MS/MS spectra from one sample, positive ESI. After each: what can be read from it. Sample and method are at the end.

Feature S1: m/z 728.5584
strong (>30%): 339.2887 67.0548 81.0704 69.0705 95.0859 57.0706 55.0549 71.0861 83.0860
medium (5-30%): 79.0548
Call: Ion formula C41H79NO7P+; adduct and structure open. Likely class: Glycerophospholipids. Retention 247 s.
Assigned peaks: 95.0859 C7H11+; 83.0860 C6H11+; 81.0704 C6H9+; 79.0548 C6H7+; 71.0861 C5H11+; 69.0705 C5H9+; 67.0548 C5H7+; 57.0706 C4H9+; 55.0549 C4H7+

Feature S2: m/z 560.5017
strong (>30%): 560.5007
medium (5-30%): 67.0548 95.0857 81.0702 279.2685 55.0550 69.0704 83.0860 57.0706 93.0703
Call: Likely formula C34H67NO3 ([M+Na]+, ion C34H67NNaO3+). Retention 247 s.
Assigned peaks: 560.5007 C34H67NNaO3+ (precursor); 279.2685 C19H35O+; 95.0857 C7H11+; 93.0703 C7H9+; 83.0860 C6H11+; 81.0702 C6H9+; 69.0704 C5H9+; 67.0548 C5H7+; 57.0706 C4H9+; 55.0550 C4H7+

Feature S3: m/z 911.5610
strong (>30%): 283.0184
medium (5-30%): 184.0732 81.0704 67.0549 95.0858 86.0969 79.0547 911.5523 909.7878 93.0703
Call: Best ion formula, uncertain: C47H85NaO13P+. Retention 242 s.

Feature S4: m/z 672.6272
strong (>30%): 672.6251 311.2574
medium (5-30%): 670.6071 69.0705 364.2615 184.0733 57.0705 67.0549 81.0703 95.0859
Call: Small ions: 95.0859 C7H11+, 81.0703 C6H9+, 69.0705 C5H9+, 67.0549 C5H7+, 57.0705 C4H9+. Retention 246 s.

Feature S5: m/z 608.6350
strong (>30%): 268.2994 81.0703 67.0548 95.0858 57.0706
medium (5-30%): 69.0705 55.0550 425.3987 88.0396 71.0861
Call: Best ion formula, uncertain: C40H82NO2+. Retention 240 s.
Assigned peaks: 95.0858 C7H11+; 88.0396 C3H6NO2+; 81.0703 C6H9+; 71.0861 C5H11+; 69.0705 C5H9+; 67.0548 C5H7+; 57.0706 C4H9+; 55.0550 C4H7+

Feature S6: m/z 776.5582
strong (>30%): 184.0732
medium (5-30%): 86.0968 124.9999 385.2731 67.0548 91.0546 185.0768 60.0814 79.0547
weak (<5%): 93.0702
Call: Best ion formula, uncertain: C45H79NO7P+. Likely class: Glycerophospholipids. Retention 242 s.
Assigned peaks: 385.2731 C18H42O6P+; 184.0732 C5H15NO4P+; 124.9999 C2H6O4P+; 93.0702 C7H9+; 91.0546 C7H7+; 86.0968 C5H12N+; 79.0547 C6H7+; 67.0548 C5H7+; 60.0814 C3H10N+

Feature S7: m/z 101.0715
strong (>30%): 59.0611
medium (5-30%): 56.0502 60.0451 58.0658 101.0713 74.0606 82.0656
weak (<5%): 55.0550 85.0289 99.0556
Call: Likely formula C4H8N2O ([M+H]+, ion C4H9N2O+). Retention 245 s.
Assigned peaks: 101.0713 C4H9N2O+ (precursor); 74.0606 C3H8NO+ loss of HCN; 60.0451 C2H6NO+ loss of C2H3N; 59.0611 C2H7N2+ loss of C2H2O; 58.0658 C3H8N+ loss of HNCO; 56.0502 C3H6N+ loss of CH3NO

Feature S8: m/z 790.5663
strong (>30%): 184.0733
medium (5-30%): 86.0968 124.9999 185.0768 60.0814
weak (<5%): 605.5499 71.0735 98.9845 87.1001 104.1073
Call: Small ions: 86.0968 C5H12N+, 60.0814 C3H10N+. Retention 247 s.

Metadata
MS platform: Q Exactive Plus
Study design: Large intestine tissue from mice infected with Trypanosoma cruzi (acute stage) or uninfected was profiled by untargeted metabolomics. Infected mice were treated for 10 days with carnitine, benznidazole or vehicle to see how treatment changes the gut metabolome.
Run type: blank
Method: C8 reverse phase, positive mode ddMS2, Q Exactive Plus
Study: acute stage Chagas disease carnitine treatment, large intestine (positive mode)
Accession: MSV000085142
